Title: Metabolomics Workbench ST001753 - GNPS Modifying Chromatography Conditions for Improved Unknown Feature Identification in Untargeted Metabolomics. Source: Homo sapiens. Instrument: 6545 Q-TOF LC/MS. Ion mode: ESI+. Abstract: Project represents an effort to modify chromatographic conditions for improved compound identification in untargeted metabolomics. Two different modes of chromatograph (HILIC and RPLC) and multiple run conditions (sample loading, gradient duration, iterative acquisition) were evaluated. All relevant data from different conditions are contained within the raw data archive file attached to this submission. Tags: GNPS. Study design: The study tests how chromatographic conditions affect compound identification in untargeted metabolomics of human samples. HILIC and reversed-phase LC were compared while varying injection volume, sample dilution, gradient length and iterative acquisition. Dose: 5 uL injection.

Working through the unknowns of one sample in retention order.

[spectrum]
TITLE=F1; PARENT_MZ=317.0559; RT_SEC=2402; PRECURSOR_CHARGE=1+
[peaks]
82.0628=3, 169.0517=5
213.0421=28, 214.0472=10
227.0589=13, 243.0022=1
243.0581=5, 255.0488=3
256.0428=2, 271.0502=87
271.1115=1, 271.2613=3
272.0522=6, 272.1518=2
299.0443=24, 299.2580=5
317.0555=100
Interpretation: Precursor loses H2O to 299.0443, CH2O2 to 271.0502. Ranked ion formulas (unconfirmed): C13H14N2NaO4S+ 0.08. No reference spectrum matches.

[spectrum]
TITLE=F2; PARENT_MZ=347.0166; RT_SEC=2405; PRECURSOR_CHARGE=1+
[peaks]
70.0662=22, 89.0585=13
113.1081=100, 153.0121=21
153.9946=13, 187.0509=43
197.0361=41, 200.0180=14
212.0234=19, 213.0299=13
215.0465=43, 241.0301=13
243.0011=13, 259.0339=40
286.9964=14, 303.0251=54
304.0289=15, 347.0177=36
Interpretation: Precursor loses CO2 to 303.0251, C2H4O2 to 286.9964. Low-mass fragments fit 113.1081 C6H13N2+, 89.0585 C4H9O2+. Formula: undetermined. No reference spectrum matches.

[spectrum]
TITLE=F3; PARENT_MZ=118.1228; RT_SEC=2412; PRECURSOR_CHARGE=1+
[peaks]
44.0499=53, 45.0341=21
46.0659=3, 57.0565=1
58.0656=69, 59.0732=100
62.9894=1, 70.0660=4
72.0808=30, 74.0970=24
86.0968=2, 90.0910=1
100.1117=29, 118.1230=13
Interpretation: Likely N,N-Diethylethanolamine, CCN(CC)CCO (C6H15NO, [M+H]+). Class: Organonitrogen compounds. Estimated probability 0.80.
Fragment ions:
  118.1230 C6H16NO+ (precursor)
  100.1117 C6H14N+ (H2O lost)
  74.0970 C4H12N+ (C2H4O lost)
  72.0808 C4H10N+ (C2H6O lost)
  58.0656 C3H8N+ (C3H8O lost)
  45.0341 C2H5O+ (C4H11N lost)
  44.0499 C2H6N+ (C4H10O lost)
Chance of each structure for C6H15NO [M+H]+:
  N,N-Diethylethanolamine, CCN(CC)CCO (0.80)
  not listed (0.20)

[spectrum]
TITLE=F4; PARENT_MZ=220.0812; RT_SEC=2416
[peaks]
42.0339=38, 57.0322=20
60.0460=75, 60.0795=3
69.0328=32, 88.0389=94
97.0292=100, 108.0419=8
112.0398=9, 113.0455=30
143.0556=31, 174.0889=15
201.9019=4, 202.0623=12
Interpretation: Best ion formula, uncertain: C8H14NO6+. Estimated probability 0.78.
Fragment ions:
  112.0398 C5H6NO2+ (C3H8O4 lost)
  97.0292 C5H5O2+ (C3H9NO4 lost)
  88.0389 C3H6NO2+ (C5H8O4 lost)
  69.0328 C4H5O+ (C4H9NO5 lost)
  42.0339 C2H4N+ (C6H10O6 lost)
Chance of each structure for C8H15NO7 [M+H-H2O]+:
  N-(1-deoxy-fructopyranos-1-yl)glycine betaine, O=C(O)CNCC1(O)OCC(O)C(O)C1O (0.05)
  N-(1-Deoxy-1-fructosyl)glycine, O=C(O)CNCC1(O)OC(CO)C(O)C1O (0.05)
  not listed (0.90)

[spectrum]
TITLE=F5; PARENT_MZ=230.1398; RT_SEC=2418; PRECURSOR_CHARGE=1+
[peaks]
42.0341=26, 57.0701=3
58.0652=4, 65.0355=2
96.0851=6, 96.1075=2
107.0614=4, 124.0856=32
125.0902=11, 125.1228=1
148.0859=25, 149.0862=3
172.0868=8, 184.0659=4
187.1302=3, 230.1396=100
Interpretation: The ion is C12H16N5+. Class: Diazines. This scan alone may not settle the call. Estimated probability 0.92.
Fragment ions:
  230.1396 C12H16N5+ (precursor)
  172.0868 C10H10N3+ (C2H6N2 lost)
  148.0859 C8H10N3+ (C4H6N2 lost)
  58.0652 C3H8N+ (C9H8N4 lost)
  57.0701 C4H9+ (C8H7N5 lost)
  42.0341 C2H4N+ (C10H12N4 lost)

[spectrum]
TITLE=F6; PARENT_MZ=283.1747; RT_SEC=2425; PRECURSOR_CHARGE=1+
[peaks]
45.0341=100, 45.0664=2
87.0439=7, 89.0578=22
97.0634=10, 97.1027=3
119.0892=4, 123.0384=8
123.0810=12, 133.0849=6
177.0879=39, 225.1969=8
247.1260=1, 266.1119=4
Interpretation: Likely Hexaethylene glycol, OCCOCCOCCOCCOCCOCCO (C12H26O7, [M+H]+). Class: Organooxygen compounds. This scan alone may not settle the call. Estimated probability 0.75.
Fragment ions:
  133.0849 C6H13O3+ (piece *CCOCCOCCO)
  123.0810 C8H11O+ (C4H16O6 lost)
  87.0439 C4H7O2+ (C8H20O5 lost)
  45.0341 C2H5O+
Chance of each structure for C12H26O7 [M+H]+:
  Hexaethylene glycol, OCCOCCOCCOCCOCCOCCO (0.75)
  not listed (0.25)

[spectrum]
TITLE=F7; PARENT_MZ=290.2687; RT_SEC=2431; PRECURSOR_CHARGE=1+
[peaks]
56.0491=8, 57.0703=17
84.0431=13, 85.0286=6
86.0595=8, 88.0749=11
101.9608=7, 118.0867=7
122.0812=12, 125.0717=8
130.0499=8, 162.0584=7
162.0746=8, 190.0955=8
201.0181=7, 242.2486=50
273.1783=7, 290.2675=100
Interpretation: Best ion formula, uncertain: C16H36NO3+. Estimated probability 0.66.
Fragment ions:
  290.2675 C16H36NO3+ (precursor)
  242.2486 C15H32NO+ (CH4O2 lost)
  122.0812 C4H12NO3+ (C12H24 lost)
  118.0867 C5H12NO2+ (C11H24O lost)
  88.0749 C4H10NO+
  86.0595 C4H8NO+
  85.0286 C4H5O2+
  57.0703 C4H9+
  56.0491 C3H6N+
Chance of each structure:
  16-hydroxypalmitic acid, O=C(O)CCCCCCCCCCCCCCCO as [M+NH4]+ (0.12)
  N,N-bis(2-hydroxyethyl)dodecan-1-amine oxide, CCCCCCCCCCCC[N+]([O-])(CCO)CCO as [M+H]+ (0.05)
  hydroxyhexadecanoate, CCCCCCCCCCCCCCC(O)C(=O)O as [M+NH4]+ (0.03)
  not listed (0.80)

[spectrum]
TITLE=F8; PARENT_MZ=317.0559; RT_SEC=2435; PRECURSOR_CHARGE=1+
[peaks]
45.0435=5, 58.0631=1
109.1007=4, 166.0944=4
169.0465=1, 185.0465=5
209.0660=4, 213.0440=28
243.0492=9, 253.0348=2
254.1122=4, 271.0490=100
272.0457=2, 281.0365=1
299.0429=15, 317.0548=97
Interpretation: Precursor loses CH2O2 to 271.0490. Ranked ion formulas (unconfirmed): C10H13N4O6S+ 0.25. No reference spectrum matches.

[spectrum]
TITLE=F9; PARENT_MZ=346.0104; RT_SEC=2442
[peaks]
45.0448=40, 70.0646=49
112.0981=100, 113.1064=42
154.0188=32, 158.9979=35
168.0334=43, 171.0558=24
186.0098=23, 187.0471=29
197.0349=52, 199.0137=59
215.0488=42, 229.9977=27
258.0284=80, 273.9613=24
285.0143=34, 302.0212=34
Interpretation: Precursor loses CO2 to 302.0212. Low-mass fragments fit 113.1064 C6H13N2+, 70.0646 C4H8N+. Commonly read as 70.0646 (proline immonium), though other structures fit. Formula: undetermined. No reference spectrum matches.

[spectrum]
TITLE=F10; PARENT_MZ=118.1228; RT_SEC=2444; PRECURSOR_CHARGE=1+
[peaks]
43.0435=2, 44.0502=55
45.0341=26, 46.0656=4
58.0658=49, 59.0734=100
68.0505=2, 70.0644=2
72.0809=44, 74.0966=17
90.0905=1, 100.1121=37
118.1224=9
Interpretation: Likely N,N-Diethylethanolamine, CCN(CC)CCO (C6H15NO, [M+H]+). Class: Organonitrogen compounds. Estimated probability 0.80.
Fragment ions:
  118.1224 C6H16NO+ (precursor)
  100.1121 C6H14N+ (H2O lost)
  74.0966 C4H12N+ (C2H4O lost)
  72.0809 C4H10N+ (C2H6O lost)
  58.0658 C3H8N+ (C3H8O lost)
  45.0341 C2H5O+ (C4H11N lost)
  44.0502 C2H6N+ (C4H10O lost)
Chance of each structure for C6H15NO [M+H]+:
  N,N-Diethylethanolamine, CCN(CC)CCO (0.80)
  not listed (0.20)

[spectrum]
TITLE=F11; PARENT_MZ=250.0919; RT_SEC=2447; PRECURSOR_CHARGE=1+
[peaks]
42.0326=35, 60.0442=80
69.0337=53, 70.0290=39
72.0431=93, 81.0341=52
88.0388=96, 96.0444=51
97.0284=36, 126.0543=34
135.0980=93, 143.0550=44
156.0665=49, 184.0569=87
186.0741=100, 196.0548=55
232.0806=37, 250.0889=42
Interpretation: Best ion formula, uncertain: C9H16NO7+. Estimated probability 0.85.
Fragment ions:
  250.0889 C9H16NO7+ (precursor)
  232.0806 C9H14NO6+ (H2O lost)
  126.0543 C6H8NO2+ (C3H8O5 lost)
  97.0284 C5H5O2+ (C4H11NO5 lost)
  96.0444 C5H6NO+ (C4H10O6 lost)
  88.0388 C3H6NO2+ (C6H10O5 lost)
  81.0341 C5H5O+ (C4H11NO6 lost)
  70.0290 C3H4NO+ (C6H12O6 lost)
  69.0337 C4H5O+ (C5H11NO6 lost)
  60.0442 C2H6NO+ (C7H10O6 lost)
Chance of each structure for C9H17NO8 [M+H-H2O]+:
  NC(CO)C(=O)OC(C=O)C(O)C(O)C(O)CO (0.30)
  NC(CO)C(=O)OCC(=O)C(O)C(O)C(O)CO (0.04)
  not listed (0.66)

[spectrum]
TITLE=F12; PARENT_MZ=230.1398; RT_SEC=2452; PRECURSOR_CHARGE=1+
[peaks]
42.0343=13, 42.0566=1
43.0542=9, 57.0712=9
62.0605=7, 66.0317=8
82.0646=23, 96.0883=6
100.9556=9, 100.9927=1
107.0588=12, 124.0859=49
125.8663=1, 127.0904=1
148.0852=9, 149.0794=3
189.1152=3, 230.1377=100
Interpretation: Low-mass fragments fit 82.0646 C5H8N+, 62.0605 C2H8NO+, 43.0542 C3H7+, 42.0343 C2H4N+. Formula: undetermined. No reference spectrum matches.

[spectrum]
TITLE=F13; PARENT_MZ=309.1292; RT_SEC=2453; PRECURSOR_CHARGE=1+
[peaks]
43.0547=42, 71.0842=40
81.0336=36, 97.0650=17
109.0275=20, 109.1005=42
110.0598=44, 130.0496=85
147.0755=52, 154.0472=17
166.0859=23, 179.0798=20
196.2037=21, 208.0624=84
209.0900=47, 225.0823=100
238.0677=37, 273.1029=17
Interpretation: The ion is C11H21N2O8+. This scan alone may not settle the call. Estimated probability 0.93.
Fragment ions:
  166.0859 C9H12NO2+ (C2H9NO6 lost)
  147.0755 C5H11N2O3+ (C6H10O5 lost)
  130.0496 C5H8NO3+ (C6H13NO5 lost)
  110.0598 C6H8NO+ (C5H13NO7 lost)
  109.1005 C8H13+
  109.0275 C6H5O2+
  97.0650 C6H9O+
  81.0336 C5H5O+
  43.0547 C3H7+

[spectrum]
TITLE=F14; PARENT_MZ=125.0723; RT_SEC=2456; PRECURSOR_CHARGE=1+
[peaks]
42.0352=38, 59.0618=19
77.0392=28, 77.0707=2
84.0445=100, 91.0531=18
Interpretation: Low-mass fragments fit 84.0445 C4H6NO+, 77.0392 C6H5+. Commonly read as 84.0445 (glutamate or glutamine fragment), though other structures fit. Formula: undetermined. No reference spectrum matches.

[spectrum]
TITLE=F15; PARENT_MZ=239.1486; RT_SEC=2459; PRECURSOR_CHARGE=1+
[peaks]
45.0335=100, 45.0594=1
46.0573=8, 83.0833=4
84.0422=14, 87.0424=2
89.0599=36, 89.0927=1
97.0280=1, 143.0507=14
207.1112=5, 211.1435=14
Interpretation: Likely pentaethylene glycol, OCCOCCOCCOCCOCCO (C10H22O6, [M+H]+). Class: Organooxygen compounds. This scan alone may not settle the call. Estimated probability 0.71.
Fragment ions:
  89.0599 C4H9O2+ (piece *CCOCCO)
  45.0335 C2H5O+ (C8H18O5 lost)
Chance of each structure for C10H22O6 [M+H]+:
  pentaethylene glycol, OCCOCCOCCOCCOCCO (0.71)
  not listed (0.29)

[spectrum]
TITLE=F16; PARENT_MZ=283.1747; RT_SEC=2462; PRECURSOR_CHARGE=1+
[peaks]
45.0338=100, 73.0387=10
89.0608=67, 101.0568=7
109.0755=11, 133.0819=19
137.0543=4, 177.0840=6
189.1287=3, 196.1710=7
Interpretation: The ion is C12H27O7+. This scan alone may not settle the call.

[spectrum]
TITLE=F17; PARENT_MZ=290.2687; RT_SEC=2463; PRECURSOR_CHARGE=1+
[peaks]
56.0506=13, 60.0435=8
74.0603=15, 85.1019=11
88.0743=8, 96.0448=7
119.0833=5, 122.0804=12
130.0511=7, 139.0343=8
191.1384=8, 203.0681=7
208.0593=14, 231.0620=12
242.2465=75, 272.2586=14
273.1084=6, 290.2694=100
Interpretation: Likely formula C16H35NO3 ([M+H]+, ion C16H36NO3+). Estimated probability 0.87.
Fragment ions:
  290.2694 C16H36NO3+ (precursor)
  272.2586 C16H34NO2+ (H2O lost)
  242.2465 C15H32NO+ (CH4O2 lost)
  122.0804 C4H12NO3+ (C12H24 lost)
  85.1019 C6H13+
  74.0603 C3H8NO+
  60.0435 C2H6NO+

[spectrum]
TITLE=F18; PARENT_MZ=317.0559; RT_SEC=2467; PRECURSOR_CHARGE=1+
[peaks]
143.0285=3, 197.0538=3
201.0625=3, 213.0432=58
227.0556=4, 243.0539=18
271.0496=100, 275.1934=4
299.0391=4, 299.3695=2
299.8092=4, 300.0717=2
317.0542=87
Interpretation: Precursor loses CH2O2 to 271.0496, C2H2O3 to 243.0539. Formula: undetermined. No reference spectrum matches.

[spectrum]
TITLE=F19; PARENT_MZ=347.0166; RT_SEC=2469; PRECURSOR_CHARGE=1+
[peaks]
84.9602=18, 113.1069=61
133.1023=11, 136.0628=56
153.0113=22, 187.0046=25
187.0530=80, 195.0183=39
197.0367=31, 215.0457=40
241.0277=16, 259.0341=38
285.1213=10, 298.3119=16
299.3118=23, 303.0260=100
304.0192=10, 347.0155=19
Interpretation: Precursor loses CO2 to 303.0260. Low-mass fragments fit 113.1069 C6H13N2+. Formula: undetermined. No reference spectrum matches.

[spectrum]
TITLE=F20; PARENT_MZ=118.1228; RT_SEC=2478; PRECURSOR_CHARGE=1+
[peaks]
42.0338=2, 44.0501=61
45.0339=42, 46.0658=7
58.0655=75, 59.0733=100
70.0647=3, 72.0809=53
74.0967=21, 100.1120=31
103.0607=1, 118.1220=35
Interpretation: Likely N,N-Diethylethanolamine, CCN(CC)CCO (C6H15NO, [M+H]+). Class: Organonitrogen compounds. Estimated probability 0.80.
Fragment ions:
  118.1220 C6H16NO+ (precursor)
  100.1120 C6H14N+ (H2O lost)
  74.0967 C4H12N+ (C2H4O lost)
  72.0809 C4H10N+ (C2H6O lost)
  58.0655 C3H8N+ (C3H8O lost)
  46.0658 C2H8N+ (C4H8O lost)
  45.0339 C2H5O+ (C4H11N lost)
  44.0501 C2H6N+ (C4H10O lost)
Chance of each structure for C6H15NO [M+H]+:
  N,N-Diethylethanolamine, CCN(CC)CCO (0.80)
  not listed (0.20)

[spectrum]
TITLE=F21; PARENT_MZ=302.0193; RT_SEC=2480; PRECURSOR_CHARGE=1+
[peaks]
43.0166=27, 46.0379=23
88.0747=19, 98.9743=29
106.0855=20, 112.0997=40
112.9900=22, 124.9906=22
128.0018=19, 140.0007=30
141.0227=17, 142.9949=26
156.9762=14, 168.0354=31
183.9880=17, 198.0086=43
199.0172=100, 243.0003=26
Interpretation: Low-mass fragments fit 88.0747 C4H10NO+. Formula: undetermined. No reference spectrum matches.

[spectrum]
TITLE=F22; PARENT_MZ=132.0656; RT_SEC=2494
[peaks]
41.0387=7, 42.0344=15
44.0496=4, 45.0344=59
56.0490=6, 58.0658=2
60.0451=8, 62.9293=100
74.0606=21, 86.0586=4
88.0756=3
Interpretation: Likely formula C5H9NO3 ([M+H]+, ion C5H10NO3+). Some main peaks are unassigned, so the spectrum may be mixed.

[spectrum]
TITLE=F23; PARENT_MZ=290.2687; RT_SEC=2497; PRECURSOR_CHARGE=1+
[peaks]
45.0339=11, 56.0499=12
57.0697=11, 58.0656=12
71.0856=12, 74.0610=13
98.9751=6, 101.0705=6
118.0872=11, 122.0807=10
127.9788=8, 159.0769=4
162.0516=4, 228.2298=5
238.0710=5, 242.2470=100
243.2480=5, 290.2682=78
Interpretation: Best ion formula, uncertain: C16H36NO3+. Estimated probability 0.68.
Fragment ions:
  290.2682 C16H36NO3+ (precursor)
  242.2470 C15H32NO+ (CH4O2 lost)
  122.0807 C4H12NO3+ (C12H24 lost)
  118.0872 C5H12NO2+ (C11H24O lost)
  74.0610 C3H8NO+
  71.0856 C5H11+
  58.0656 C3H8N+
  57.0697 C4H9+
  56.0499 C3H6N+
  45.0339 C2H5O+

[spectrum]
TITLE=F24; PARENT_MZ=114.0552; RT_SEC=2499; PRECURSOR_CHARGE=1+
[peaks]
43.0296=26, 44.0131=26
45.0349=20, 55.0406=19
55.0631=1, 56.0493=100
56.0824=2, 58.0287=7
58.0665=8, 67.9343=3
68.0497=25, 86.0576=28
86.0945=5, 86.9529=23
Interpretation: Likely formula C5H7NO2 ([M+H]+, ion C5H8NO2+). Estimated probability 0.87.
Fragment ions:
  68.0497 C4H6N+ (CH2O2 lost)
  58.0287 C2H4NO+ (C3H4O lost)
  56.0493 C3H6N+ (C2H2O2 lost)
  44.0131 CH2NO+ (C4H6O lost)

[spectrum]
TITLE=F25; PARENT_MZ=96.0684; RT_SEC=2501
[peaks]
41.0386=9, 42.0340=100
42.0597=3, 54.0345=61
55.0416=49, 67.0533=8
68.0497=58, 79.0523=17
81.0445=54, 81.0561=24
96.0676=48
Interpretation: Low-mass fragments fit 81.0445 C4H5N2+, 68.0497 C4H6N+, 54.0345 C3H4N+, 42.0340 C2H4N+, 41.0386 C3H5+. Formula: undetermined. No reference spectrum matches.
